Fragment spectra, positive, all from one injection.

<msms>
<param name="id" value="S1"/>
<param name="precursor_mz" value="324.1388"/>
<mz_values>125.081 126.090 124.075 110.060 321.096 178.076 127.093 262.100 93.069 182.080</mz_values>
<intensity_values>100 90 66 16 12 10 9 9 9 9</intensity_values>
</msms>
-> Low-mass fragments fit 93.069 C7H9+. Elutes at 247 s.

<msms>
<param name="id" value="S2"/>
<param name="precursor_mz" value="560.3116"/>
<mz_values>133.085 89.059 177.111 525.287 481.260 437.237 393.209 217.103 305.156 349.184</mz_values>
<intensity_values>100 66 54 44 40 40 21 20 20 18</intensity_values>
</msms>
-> Low-mass fragments fit 89.059 C4H9O2+. Possible markers: 89.059 (polyethylene glycol unit). Elutes at 251 s.

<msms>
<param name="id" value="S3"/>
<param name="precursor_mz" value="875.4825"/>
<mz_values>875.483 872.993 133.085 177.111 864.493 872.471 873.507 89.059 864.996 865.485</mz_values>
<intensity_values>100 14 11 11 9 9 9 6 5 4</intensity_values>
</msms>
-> Low-mass fragments fit 89.059 C4H9O2+. Possible markers: 89.059 (polyethylene glycol unit). Elutes at 251 s.

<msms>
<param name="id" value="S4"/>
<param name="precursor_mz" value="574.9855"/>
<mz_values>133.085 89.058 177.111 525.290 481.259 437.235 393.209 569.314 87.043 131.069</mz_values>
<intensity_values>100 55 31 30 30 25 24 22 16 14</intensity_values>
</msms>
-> Low-mass fragments fit 89.058 C4H9O2+, 87.043 C4H7O2+. Possible markers: 89.058 (polyethylene glycol unit). Elutes at 252 s.

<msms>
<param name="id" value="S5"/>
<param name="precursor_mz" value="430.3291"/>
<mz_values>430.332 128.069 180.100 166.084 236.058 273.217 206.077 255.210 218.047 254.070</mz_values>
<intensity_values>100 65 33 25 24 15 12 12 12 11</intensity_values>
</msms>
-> Ranked ion formulas (unconfirmed): C27H44NO3+ 0.61. If right, neutral C27H43NO3, [M+H]+. Under C27H44NO3+: main product ions: 273.217 C19H29O+, 255.210 C19H27+, 180.100 C10H14NO2+, 166.084 C9H12NO2+, 128.069 C6H10NO2+. Elutes at 254 s.

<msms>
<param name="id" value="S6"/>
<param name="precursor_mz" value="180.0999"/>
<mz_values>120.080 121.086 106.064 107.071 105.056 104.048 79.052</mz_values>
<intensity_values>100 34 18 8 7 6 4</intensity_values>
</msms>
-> Likely formula C10H13NO2 ([M+H]+, ion C10H14NO2+). Class: Pyridines and derivatives. Elutes at 254 s.
Annotated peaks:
- 104.048 = C7H6N+
- 106.064 = C7H8N+
- 120.080 = C8H10N+

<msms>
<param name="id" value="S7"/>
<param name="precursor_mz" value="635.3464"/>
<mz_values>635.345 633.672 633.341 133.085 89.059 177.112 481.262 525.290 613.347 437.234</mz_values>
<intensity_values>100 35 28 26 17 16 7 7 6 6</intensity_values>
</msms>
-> Low-mass fragments fit 89.059 C4H9O2+. Possible markers: 89.059 (polyethylene glycol unit). Elutes at 255 s.

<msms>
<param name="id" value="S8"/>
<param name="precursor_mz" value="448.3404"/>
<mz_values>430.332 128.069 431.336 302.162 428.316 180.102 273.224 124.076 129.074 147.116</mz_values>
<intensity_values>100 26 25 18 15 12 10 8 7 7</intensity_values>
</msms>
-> Composition C27H46NO4+; not identified further. This scan alone may not settle the call. Elutes at 259 s.

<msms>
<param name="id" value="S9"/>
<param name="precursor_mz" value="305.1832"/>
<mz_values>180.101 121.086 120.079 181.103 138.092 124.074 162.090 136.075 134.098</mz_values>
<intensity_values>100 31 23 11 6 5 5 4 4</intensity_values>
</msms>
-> Low-mass fragments fit 120.079 C8H10N+. Possible markers: 120.079 (phenylalanine immonium). Ranked ion formulas (unconfirmed): C17H25N2O3+ 0.23. Elutes at 260 s.

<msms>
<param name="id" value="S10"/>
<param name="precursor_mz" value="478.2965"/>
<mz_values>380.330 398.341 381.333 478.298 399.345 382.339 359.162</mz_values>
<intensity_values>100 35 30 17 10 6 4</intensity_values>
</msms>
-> Ion formula probably C27H44NO4S+. Class: Steroids and steroid derivatives. Elutes at 266 s.
Annotated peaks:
- 380.330 = C27H42N+
- 478.298 = C27H44NO4S+ precursor

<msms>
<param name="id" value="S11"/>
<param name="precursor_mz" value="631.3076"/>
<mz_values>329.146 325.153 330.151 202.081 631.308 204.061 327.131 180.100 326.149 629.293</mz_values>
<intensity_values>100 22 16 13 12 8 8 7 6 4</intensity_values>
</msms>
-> Ion formula probably C33H44N4NaO7+. Elutes at 266 s.
Possible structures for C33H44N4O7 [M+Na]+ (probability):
- CCC1=C(C)C(Cc2[nH]c(Cc3[nH]c(CC4NC(=O)C(C)=C4CCO)c(C)c3CCC(=O)O)c(CCC(=O)O)c2C)NC1=O: 25%
- none of these: 75%
Annotated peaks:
- 180.100 = C10H14NO2+
- 631.308 = C33H44N4NaO7+ precursor

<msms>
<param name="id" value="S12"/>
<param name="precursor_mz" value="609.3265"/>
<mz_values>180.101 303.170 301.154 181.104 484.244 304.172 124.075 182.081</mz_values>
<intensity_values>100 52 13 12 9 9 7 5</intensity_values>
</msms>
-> Likely formula C33H44N4O7 ([M+H]+, ion C33H45N4O7+). Class: Tetrapyrroles and derivatives. Elutes at 267 s.
Possible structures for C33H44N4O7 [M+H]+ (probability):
- CCC1=C(C)C(Cc2[nH]c(Cc3[nH]c(CC4NC(=O)C(C)=C4CCO)c(C)c3CCC(=O)O)c(CCC(=O)O)c2C)NC1=O: 30%
- CC=C1C(=O)NC(Cc2[nH]c(Cc3[nH]c(=CC4NC(=O)C(C)C4CC)c(=CO)c3CCC(=O)O)c(CCC(=O)O)c2C)C1C: 4%
- CCC1C(=O)NC(Cc2[nH]c(Cc3[nH]c(C=C4NC(=O)C(C)C4CC)c(C)c3CCC(=O)O)c(CCC(=O)O)c2C)C1=CO: 4%
- none of these: 62%
Annotated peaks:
- 124.075 = C7H10NO+
- 180.101 = C10H14NO2+
- 484.244 = C31H34NO4+

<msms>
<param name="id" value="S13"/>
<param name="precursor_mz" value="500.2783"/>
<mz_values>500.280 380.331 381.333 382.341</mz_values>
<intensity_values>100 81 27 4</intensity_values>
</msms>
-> Ion formula probably C27H43NNaO4S+. Elutes at 267 s.

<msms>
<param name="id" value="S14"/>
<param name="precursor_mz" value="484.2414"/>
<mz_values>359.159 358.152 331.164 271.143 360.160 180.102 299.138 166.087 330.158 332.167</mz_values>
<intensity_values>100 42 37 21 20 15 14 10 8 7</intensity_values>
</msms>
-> Composition C26H34N3O6+; not identified further. Class: Tetrapyrroles and derivatives. This scan alone may not settle the call. Elutes at 267 s.
Annotated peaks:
- 271.143 = C16H19N2O2+
- 299.138 = C17H19N2O3+
- 358.152 = C24H22O3+•

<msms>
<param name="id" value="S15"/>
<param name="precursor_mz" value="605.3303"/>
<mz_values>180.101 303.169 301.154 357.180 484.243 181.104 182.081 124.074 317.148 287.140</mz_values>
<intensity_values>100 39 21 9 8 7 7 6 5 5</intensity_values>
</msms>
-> Likely formula C34H44N4O6 ([M+H]+, ion C34H45N4O6+). Class: Tetrapyrroles and derivatives. This scan alone may not settle the call. Elutes at 268 s.
Possible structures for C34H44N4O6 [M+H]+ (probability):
- C=CC1=C(C)C(Cc2[nH]c(CC3N=C(CC4NC(=O)C(C)C4=CC)C(C)=C3CCC(=O)O)c(CCC(=O)OC)c2C)NC1=O: 10%
- none of these: 90%
Annotated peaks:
- 124.074 = C7H10NO+
- 180.101 = C10H14NO2+
- 182.081 = C9H12NO3+
- 287.140 = C21H19O+
- 303.169 = C17H23N2O3+
- 317.148 = C17H21N2O4+

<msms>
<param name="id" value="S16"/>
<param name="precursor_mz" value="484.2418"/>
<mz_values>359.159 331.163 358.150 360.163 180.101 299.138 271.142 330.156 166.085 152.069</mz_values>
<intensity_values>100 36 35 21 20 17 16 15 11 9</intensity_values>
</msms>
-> Composition C26H34N3O6+; not identified further. Class: Tetrapyrroles and derivatives. This scan alone may not settle the call. Elutes at 268 s.
Annotated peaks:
- 152.069 = C8H10NO2+
- 166.085 = C9H12NO2+
- 180.101 = C10H14NO2+
- 271.142 = C16H19N2O2+
- 299.138 = C17H19N2O3+
- 331.163 = C18H23N2O4+
- 358.150 = C19H22N2O5+•

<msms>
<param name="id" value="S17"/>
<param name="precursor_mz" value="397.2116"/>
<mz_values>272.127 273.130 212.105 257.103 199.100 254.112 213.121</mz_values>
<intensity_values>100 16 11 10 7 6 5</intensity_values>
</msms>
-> Ion formula probably C23H29N2O4+. Elutes at 269 s.
Annotated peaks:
- 212.105 = C14H14NO+
- 213.121 = C10H17N2O3+
- 272.127 = C16H18NO3+

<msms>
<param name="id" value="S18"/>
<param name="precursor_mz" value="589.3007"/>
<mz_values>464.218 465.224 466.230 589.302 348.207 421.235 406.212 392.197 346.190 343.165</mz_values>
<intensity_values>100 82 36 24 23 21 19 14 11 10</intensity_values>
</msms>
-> Likely formula C33H40N4O6 ([M+H]+, ion C33H41N4O6+). Class: Tetrapyrroles and derivatives. Elutes at 277 s.
Possible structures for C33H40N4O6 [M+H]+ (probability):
- CC=C1C(=CC2=NC(=Cc3[nH]c(CC4NC(=O)C(CC)=C4C)c(C)c3CCC(=O)O)C(CCC(=O)O)=C2C)NC(=O)C1C (in silico): 13%
- none of these: 87%
Annotated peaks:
- 343.165 = C24H23O2+
- 346.190 = C22H24N3O+
- 348.207 = C24H28O2+•
- 392.197 = C28H26NO+
- 464.218 = C31H30NO3+
- 465.224 = C28H33O6+
- 589.302 = C33H41N4O6+ precursor

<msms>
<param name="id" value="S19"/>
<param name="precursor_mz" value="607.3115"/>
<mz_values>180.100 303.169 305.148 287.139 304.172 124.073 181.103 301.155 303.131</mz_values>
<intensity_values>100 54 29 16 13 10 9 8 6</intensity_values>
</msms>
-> Ion formula probably C33H43N4O7+. Class: Tetrapyrroles and derivatives. Elutes at 277 s.
Annotated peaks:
- 180.100 = C10H14NO2+
- 301.155 = C22H21O+
- 303.131 = C16H19N2O4+
- 303.169 = C17H23N2O3+
- 305.148 = C16H21N2O4+

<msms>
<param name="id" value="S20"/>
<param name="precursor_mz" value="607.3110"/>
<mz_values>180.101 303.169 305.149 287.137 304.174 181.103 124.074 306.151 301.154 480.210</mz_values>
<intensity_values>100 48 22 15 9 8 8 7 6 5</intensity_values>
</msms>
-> Ion formula probably C33H43N4O7+. Class: Tetrapyrroles and derivatives. Elutes at 278 s.
Annotated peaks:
- 124.074 = C7H10NO+
- 180.101 = C10H14NO2+
- 287.137 = C16H19N2O3+
- 305.149 = C21H21O2+

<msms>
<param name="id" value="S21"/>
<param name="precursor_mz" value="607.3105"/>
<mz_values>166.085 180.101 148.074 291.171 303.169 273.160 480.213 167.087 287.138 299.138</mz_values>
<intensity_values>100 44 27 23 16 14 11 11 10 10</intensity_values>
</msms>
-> Ion formula probably C33H43N4O7+. Class: Tetrapyrroles and derivatives. Elutes at 284 s.
Annotated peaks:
- 148.074 = C9H10NO+
- 166.085 = C9H12NO2+
- 180.101 = C10H14NO2+
- 273.160 = C21H21+
- 291.171 = C21H23O+
- 303.169 = C17H23N2O3+
- 480.213 = C31H30NO4+

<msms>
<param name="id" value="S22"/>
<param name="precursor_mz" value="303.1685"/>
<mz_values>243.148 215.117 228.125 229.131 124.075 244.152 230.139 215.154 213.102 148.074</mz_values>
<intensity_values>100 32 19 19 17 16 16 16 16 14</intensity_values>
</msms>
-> [M+H]+ of C17H22N2O3; a weak lead is CCC1=C(C)C(=O)NC1=Cc1[nH]c(C)c(CCC(=O)O)c1C or something close to it. Class: Tetrapyrroles and derivatives. Elutes at 287 s.
Possible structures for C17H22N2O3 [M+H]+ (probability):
- CCC1=C(C)C(=O)NC1=Cc1[nH]c(C)c(CCC(=O)O)c1C: 10%
- CCC1=C(CC)C(=Cc2[nH]cc(CCC(=O)O)c2C)NC1=O: 4%
- CCC1=C(C)C(=O)NC1=Cc1cc(C)c(CCCC(=O)O)[nH]1: 3%
- none of these: 83%
Annotated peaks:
- 124.075 = C7H10NO+
- 148.074 = C9H10NO+
- 215.117 = C13H15N2O+
- 215.154 = C14H19N2+
- 228.125 = C14H16N2O+•
- 229.131 = C14H17N2O+
- 230.139 = C14H18N2O+•
- 243.148 = C15H19N2O+

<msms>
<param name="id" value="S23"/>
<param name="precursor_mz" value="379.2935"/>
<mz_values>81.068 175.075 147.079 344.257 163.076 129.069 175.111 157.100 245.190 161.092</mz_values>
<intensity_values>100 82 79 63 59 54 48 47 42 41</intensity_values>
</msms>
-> Ion formula probably C22H39N2O3+. This scan alone may not settle the call. Elutes at 291 s.
Annotated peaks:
- 81.068 = C6H9+
- 129.069 = C10H9+
- 147.079 = C10H11O+
- 157.100 = C12H13+
- 175.075 = C11H11O2+
- 175.111 = C12H15O+
- 344.257 = C22H34NO2+

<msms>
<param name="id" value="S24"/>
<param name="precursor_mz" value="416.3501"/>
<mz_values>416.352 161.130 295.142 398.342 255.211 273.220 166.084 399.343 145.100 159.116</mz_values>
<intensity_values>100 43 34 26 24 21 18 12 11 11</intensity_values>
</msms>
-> Low-mass fragments fit 161.130 C12H17+, 159.116 C12H15+, 145.100 C11H13+. Elutes at 302 s.

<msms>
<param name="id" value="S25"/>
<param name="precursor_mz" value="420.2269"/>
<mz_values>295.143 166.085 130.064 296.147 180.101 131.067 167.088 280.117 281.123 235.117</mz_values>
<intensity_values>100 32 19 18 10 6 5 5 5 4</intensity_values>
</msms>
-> Ion formula probably C25H30N3O3+. Elutes at 305 s.
Annotated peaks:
- 130.064 = C9H8N+
- 166.085 = C9H12NO2+
- 180.101 = C10H14NO2+
- 295.143 = C18H19N2O2+

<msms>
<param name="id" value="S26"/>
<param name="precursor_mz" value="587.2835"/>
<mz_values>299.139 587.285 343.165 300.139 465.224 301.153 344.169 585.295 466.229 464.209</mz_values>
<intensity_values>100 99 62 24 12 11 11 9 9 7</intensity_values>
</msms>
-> Ion formula probably C33H39N4O6+. Class: Tetrapyrroles and derivatives. Elutes at 307 s.
Annotated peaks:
- 301.153 = C17H21N2O3+
- 343.165 = C24H23O2+
- 466.229 = C26H32N3O5+
- 587.285 = C33H39N4O6+ precursor

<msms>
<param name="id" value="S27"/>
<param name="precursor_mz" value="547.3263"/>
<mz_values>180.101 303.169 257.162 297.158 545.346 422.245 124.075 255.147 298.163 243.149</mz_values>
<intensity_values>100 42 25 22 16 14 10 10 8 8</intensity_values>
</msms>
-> Ion formula probably C32H43N4O4+. Elutes at 315 s.
Annotated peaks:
- 124.075 = C7H10NO+
- 180.101 = C10H14NO2+
- 255.147 = C16H19N2O+
- 257.162 = C16H21N2O+
- 297.158 = C18H21N2O2+
- 422.245 = C30H32NO+

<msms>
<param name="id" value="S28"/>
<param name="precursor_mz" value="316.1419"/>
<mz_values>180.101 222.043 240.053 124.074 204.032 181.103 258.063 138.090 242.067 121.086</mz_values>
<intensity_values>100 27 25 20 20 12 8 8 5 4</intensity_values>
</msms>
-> Probably not a sample metabolite as such: calcium adduct ion, CaC13H26NO5+. Elutes at 316 s.

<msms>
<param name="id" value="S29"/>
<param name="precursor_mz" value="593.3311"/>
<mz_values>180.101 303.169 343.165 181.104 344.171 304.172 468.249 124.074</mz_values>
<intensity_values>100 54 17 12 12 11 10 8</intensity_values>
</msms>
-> [M+H]+ of C33H44N4O6; best candidate, uncertain: Urobilinogen, CCC1=C(C)C(Cc2[nH]c(Cc3[nH]c(CC4NC(=O)C(C)=C4CC)c(C)c3CCC(=O)O)c(CCC(=O)O)c2C)NC1=O. Class: Tetrapyrroles and derivatives. Elutes at 317 s.
Possible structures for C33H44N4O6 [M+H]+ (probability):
- Urobilinogen, CCC1=C(C)C(Cc2[nH]c(Cc3[nH]c(CC4NC(=O)C(C)=C4CC)c(C)c3CCC(=O)O)c(CCC(=O)O)c2C)NC1=O: 69%
- CCC1=C(C)C(Cc2[nH]c(Cc3[nH]c(CC4NC(=O)C(CC)=C4C)c(C)c3CCC(=O)O)c(CCC(=O)O)c2C)NC1=O: 6%
- none of these: 25%
Annotated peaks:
- 124.074 = C7H10NO+
- 180.101 = C10H14NO2+
- 343.165 = C24H23O2+
- 344.171 = C22H22N3O+
- 468.249 = C31H34NO3+

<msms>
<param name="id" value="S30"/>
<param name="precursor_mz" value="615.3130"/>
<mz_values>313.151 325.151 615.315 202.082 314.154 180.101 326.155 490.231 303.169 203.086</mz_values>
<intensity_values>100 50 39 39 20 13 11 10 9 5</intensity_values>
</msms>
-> [M+Na]+ of C33H44N4O6; best candidate, uncertain: Urobilinogen, CCC1=C(C)C(Cc2[nH]c(Cc3[nH]c(CC4NC(=O)C(C)=C4CC)c(C)c3CCC(=O)O)c(CCC(=O)O)c2C)NC1=O. Class: Tetrapyrroles and derivatives. Elutes at 317 s.
Possible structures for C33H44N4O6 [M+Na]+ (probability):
- Urobilinogen, CCC1=C(C)C(Cc2[nH]c(Cc3[nH]c(CC4NC(=O)C(C)=C4CC)c(C)c3CCC(=O)O)c(CCC(=O)O)c2C)NC1=O: 56%
- CCC1=C(C)C(Cc2[nH]c(Cc3[nH]c(CC4NC(=O)C(CC)=C4C)c(C)c3CCC(=O)O)c(CCC(=O)O)c2C)NC1=O: 16%
- none of these: 28%
Annotated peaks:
- 180.101 = C10H14NO2+
- 202.082 = C10H13NNaO2+
- 615.315 = C33H44N4NaO6+ precursor

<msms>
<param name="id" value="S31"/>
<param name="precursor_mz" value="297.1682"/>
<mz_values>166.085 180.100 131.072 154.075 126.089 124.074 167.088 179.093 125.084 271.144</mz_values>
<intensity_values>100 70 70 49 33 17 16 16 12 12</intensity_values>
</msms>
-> Unknown. Elutes at 320 s.

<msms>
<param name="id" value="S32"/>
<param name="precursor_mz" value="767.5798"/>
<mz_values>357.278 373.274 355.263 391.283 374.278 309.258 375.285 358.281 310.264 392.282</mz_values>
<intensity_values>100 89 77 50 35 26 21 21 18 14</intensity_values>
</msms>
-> [M+H]+ of C48H78O7; a weak lead is CC(CCC(=O)OC1CCC2(C)C(C1)CC(O)C1C2CCC2(C)C(C(C)CCC(=O)O)CCC12)C1CCC2C3C(O)CC4CC(O)CCC4(C)C3CCC12C or something close to it. Class: Steroids and steroid derivatives. Elutes at 339 s.
Possible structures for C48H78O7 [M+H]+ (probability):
- CC(CCC(=O)OC1CCC2(C)C(CCC3C2CC(O)C2(C)C(C(C)CCC(=O)O)CCC32)C1)C1CCC2C3CCC4CC(O)CCC4(C)C3CC(O)C12C: 10%
- CC(CCC(=O)OC1CCC2(C)C(C1)CC(O)C1C2CCC2(C)C(C(C)CCC(=O)O)CCC12)C1CCC2C3C(O)CC4CC(O)CCC4(C)C3CCC12C: 10%
- CC(CCC(=O)O)C1CCC2C3C(O)CC4CC(OC(=O)CCC(C)C5CCC6C7CCC8CC(O)CCC8(C)C7CC(O)C56C)CCC4(C)C3CCC12C: 4%
- CC(CCC(=O)OC1CCC2(C)C(CCC3C2CC(O)C2(C)C(C(C)CCC(=O)O)CCC32)C1)C1CCC2C3C(O)CC4CC(O)CCC4(C)C3CCC12C: 3%
- none of these: 73%
Annotated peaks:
- 310.264 = C23H34+•
- 357.278 = C24H37O2+
- 375.285 = C24H39O3+
- 391.283 = C24H39O4+

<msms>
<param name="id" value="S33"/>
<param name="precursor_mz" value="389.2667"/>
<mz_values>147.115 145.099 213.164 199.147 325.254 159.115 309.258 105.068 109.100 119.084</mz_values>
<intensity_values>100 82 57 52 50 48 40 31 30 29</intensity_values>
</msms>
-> [M+H]+ of C24H36O4; best candidate, uncertain: 3,12-Diketocholanic acid, CC(CCC(=O)O)C1CCC2C3CCC4CC(=O)CCC4(C)C3CC(=O)C12C. Class: Steroids and steroid derivatives. Elutes at 346 s.
Possible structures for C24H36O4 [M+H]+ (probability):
- 3,12-Diketocholanic acid, CC(CCC(=O)O)C1CCC2C3CCC4CC(=O)CCC4(C)C3CC(=O)C12C: 66%
- 7,12-Dioxo-5beta-cholan-24-oic acid, CC(CCC(=O)O)C1CCC2C3C(=O)CC4CCCCC4(C)C3CC(=O)C12C: 3%
- none of these: 31%
Annotated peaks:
- 105.068 = C8H9+
- 109.100 = C8H13+
- 119.084 = C9H11+
- 145.099 = C11H13+
- 147.115 = C11H15+
- 159.115 = C12H15+
- 199.147 = C15H19+

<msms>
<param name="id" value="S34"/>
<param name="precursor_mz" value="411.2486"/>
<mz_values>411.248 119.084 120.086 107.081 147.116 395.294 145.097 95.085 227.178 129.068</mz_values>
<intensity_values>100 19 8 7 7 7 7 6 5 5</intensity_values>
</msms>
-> Ion formula probably C24H36NaO4+. Elutes at 346 s.
Annotated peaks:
- 95.085 = C7H11+
- 119.084 = C9H11+
- 129.068 = C10H9+
- 147.116 = C11H15+
- 227.178 = C17H23+
- 411.248 = C24H36NaO4+ precursor

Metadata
Organism: Homo sapiens
Acquired on: maXis
Preparation in this study: Fecal extracts analysed by C18 reversed-phase UHPLC coupled to a high-resolution Q-Exactive mass spectrometer.
Clinical group: ulcerative colitis
Material: feces
Study: IBD Severity Part 2 Human Samples
Keywords: Human, IBD, Fecal, Serum
Repository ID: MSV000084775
